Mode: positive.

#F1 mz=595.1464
71.051|4,85.027|10 = C4H5O2+
129.054|5 = C6H9O3+,145.052|2
147.064|4 = C6H11O4+,287.056|100 = C15H11O6+
288.056|19,289.062|3
449.120|5 = C25H21O8+ (C5H6O5 lost)
Interpretation: [M+H]+ of C30H26O13; a weak lead is Tiliroside, O=C(C=Cc1ccc(O)cc1)OCC1OC(Oc2c(-c3ccc(O)cc3)oc3cc(O)cc(O)c3c2=O)C(O)C(O)C1O or something close to it. Likely class: Flavonoids. Retention 6.2 min.
Structure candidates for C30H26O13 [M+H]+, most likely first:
  Tiliroside, O=C(C=Cc1ccc(O)cc1)OCC1OC(Oc2c(-c3ccc(O)cc3)oc3cc(O)cc(O)c3c2=O)C(O)C(O)C1O, p=38%
  something else, p=62%

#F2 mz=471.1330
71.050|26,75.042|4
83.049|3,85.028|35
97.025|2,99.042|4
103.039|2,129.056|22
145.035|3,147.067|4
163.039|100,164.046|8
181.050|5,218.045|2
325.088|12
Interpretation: Reads as metal adduct ion. Retention 5.8 min.

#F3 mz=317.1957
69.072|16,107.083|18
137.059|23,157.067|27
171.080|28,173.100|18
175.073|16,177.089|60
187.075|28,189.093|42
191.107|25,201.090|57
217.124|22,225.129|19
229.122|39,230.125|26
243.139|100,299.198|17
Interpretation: Likely calcium adduct ion: CaC14H33N2OS+. Retention 11.4 min.

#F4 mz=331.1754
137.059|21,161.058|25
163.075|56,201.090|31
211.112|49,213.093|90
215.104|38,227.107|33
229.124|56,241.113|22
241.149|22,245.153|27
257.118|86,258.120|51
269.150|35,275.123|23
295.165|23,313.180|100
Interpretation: Best ion formula, uncertain: C16H27O7+. The call may need more than this one scan. Retention 9.9 min.

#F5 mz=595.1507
71.050|7 = C4H7O+,85.027|14 = C4H5O2+
129.055|10 = C6H9O3+,147.066|5 = C6H11O4+
287.054|100 = C15H11O6+,288.056|19
449.113|8,451.121|4
Interpretation: Likely formula C30H26O13 ([M+H]+, ion C30H27O13+). Likely class: Flavonoids. Retention 6.1 min.
Structure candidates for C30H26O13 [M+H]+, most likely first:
  Tiliroside, O=C(C=Cc1ccc(O)cc1)OCC1OC(Oc2c(-c3ccc(O)cc3)oc3cc(O)cc(O)c3c2=O)C(O)C(O)C1O, p=10%
  buddlenoid A, O=C(C=Cc1ccc(O)cc1)OCC1OC(Oc2cc(O)c3c(=O)c(O)c(-c4ccc(O)cc4)oc3c2)C(O)C(O)C1O, p=5%
  O=C(C=Cc1ccc(O)cc1)OCC1OC(Oc2cc3c(O)cc(=O)cc-3oc2-c2ccc(O)c(O)c2)C(O)C(O)C1O, p=4%
  7-O-(4-Hydroxycinnamoyl) astragalin, O=C(C=Cc1ccc(O)cc1)Oc1cc(O)c2c(=O)c(OC3OC(CO)C(O)C(O)C3O)c(-c3ccc(O)cc3)oc2c1, p=3%
  something else, p=78%

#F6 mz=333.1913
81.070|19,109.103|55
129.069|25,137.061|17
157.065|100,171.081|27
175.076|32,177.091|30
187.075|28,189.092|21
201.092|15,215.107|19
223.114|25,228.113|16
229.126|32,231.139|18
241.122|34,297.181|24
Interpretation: Likely calcium adduct ion: CaC15H33O5+. Retention 8.3 min.

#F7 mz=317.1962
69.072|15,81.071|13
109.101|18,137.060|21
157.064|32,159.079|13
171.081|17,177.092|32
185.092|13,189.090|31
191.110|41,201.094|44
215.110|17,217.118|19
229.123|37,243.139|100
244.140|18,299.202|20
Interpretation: Likely calcium adduct ion: CaC11H32N3O3Na+. Retention 11.4 min.

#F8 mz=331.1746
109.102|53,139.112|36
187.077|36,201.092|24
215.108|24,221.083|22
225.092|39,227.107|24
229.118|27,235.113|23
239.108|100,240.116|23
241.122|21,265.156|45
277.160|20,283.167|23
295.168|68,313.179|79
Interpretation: Best ion formula, uncertain: C16H27O7+. The call may need more than this one scan. Some main peaks are unassigned, so the spectrum may be mixed. Retention 11.8 min.

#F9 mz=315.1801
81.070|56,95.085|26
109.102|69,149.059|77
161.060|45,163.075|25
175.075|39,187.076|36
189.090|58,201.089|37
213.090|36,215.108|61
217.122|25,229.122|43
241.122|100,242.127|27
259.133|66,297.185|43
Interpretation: Likely calcium adduct ion: CaC15H31O4+. Retention 12.1 min.

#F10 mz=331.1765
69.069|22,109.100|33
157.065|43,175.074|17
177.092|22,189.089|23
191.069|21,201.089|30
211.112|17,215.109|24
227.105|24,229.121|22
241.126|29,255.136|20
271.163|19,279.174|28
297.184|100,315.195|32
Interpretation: Best ion formula, uncertain: C16H27O7+. A better scan would help confirm this. Some main peaks are unassigned, so the spectrum may be mixed. Retention 12.2 min.

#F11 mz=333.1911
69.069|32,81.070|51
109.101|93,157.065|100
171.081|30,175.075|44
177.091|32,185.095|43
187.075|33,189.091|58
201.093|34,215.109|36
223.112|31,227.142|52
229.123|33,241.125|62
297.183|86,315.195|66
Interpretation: Likely calcium adduct ion: CaC15H33O5+. Retention 12.1 min.

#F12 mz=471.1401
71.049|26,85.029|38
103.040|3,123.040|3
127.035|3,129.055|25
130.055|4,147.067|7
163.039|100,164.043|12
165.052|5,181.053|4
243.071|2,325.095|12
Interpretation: Reads as metal adduct ion. Retention 5.8 min.

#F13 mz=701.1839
163.039|100 = C9H7O3+,164.044|13
177.054|5 = C10H9O3+,179.073|16
181.051|6 = C9H9O4+,291.214|3
307.075|6,311.222|4 = C18H31O4+
325.092|18 = C15H17O8+,326.116|7
Interpretation: Best ion formula, uncertain: C30H37O19+. Retention 8.1 min.

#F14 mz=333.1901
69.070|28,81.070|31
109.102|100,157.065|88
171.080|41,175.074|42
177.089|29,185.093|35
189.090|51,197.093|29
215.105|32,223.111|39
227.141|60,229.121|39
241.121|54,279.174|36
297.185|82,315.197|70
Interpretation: Likely calcium adduct ion: CaC15H33O5+. Retention 12.1 min.

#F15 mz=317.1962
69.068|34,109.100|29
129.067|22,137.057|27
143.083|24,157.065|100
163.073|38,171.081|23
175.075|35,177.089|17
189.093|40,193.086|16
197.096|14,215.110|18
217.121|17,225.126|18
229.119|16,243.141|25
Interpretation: Likely calcium adduct ion: CaC11H32N3O3Na+. Retention 12.5 min.

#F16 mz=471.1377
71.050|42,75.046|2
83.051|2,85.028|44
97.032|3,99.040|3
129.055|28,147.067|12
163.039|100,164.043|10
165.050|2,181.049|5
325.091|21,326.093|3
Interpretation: Reads as metal adduct ion. Retention 5.9 min.

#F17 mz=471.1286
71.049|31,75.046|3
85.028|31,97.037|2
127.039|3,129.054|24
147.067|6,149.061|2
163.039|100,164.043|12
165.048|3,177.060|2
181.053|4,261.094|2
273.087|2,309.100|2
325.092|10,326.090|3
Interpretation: Reads as metal adduct ion. Retention 5.8 min.

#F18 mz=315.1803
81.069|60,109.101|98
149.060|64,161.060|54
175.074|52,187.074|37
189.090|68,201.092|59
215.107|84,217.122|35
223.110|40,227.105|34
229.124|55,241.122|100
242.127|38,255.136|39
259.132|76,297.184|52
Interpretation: Likely calcium adduct ion: CaC15H31O4+. Retention 12.1 min.

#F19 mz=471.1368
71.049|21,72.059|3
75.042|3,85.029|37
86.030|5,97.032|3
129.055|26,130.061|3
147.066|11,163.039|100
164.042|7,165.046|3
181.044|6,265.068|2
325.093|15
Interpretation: Reads as metal adduct ion. Retention 5.9 min.

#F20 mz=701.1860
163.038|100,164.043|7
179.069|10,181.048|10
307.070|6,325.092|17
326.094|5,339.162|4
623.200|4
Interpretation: Best ion formula, uncertain: C34H35O16+. What was isolated is the M+2 isotope of that ion. Retention 8.1 min.

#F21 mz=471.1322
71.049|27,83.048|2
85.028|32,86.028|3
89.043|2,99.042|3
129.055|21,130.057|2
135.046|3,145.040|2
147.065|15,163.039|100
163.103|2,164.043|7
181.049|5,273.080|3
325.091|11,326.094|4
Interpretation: Reads as metal adduct ion. Retention 5.9 min.

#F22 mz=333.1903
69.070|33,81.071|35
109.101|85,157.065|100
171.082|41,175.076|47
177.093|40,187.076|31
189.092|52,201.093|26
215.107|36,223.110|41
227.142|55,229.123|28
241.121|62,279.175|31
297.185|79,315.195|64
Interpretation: Likely calcium adduct ion: CaC15H33O5+. Retention 12.1 min.

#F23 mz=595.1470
71.049|11 = C4H7O+,85.028|10 = C4H5O2+
129.051|10,147.061|5
287.055|100 = C15H11O6+,288.059|22
425.426|5,449.116|5
Interpretation: [M+H]+ of C30H26O13; a weak lead is Tiliroside, O=C(C=Cc1ccc(O)cc1)OCC1OC(Oc2c(-c3ccc(O)cc3)oc3cc(O)cc(O)c3c2=O)C(O)C(O)C1O or something close to it. Retention 6.1 min.
Structure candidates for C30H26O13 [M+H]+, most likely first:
  Tiliroside, O=C(C=Cc1ccc(O)cc1)OCC1OC(Oc2c(-c3ccc(O)cc3)oc3cc(O)cc(O)c3c2=O)C(O)C(O)C1O, p=38%
  something else, p=62%

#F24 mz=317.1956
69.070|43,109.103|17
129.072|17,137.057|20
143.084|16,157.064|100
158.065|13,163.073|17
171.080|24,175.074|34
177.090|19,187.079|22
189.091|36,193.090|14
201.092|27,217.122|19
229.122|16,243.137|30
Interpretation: Likely calcium adduct ion: CaC11H32N3O3Na+. Retention 12.5 min.

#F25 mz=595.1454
71.048|6 = C4H7O+,85.029|10 = C4H5O2+
129.049|6,147.060|7
287.055|100 = C15H11O6+,288.063|23
289.067|6,449.115|8
451.193|4
Interpretation: Likely formula C30H26O13 ([M+H]+, ion C30H27O13+). Retention 6.1 min.
Structure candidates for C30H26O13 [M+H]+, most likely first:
  Tiliroside, O=C(C=Cc1ccc(O)cc1)OCC1OC(Oc2c(-c3ccc(O)cc3)oc3cc(O)cc(O)c3c2=O)C(O)C(O)C1O, p=10%
  buddlenoid A, O=C(C=Cc1ccc(O)cc1)OCC1OC(Oc2cc(O)c3c(=O)c(O)c(-c4ccc(O)cc4)oc3c2)C(O)C(O)C1O, p=5%
  O=C(C=Cc1ccc(O)cc1)OCC1OC(Oc2cc3c(O)cc(=O)cc-3oc2-c2ccc(O)c(O)c2)C(O)C(O)C1O, p=4%
  7-O-(4-Hydroxycinnamoyl) astragalin, O=C(C=Cc1ccc(O)cc1)Oc1cc(O)c2c(=O)c(OC3OC(CO)C(O)C(O)C3O)c(-c3ccc(O)cc3)oc2c1, p=3%
  something else, p=78%

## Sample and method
Organism or sample type: Eremophila prolata
Mass spectrometer: micrOTOF-Q II
Setting: eremean
Material: leaf extract
Phylogenetic clade: h11
Project: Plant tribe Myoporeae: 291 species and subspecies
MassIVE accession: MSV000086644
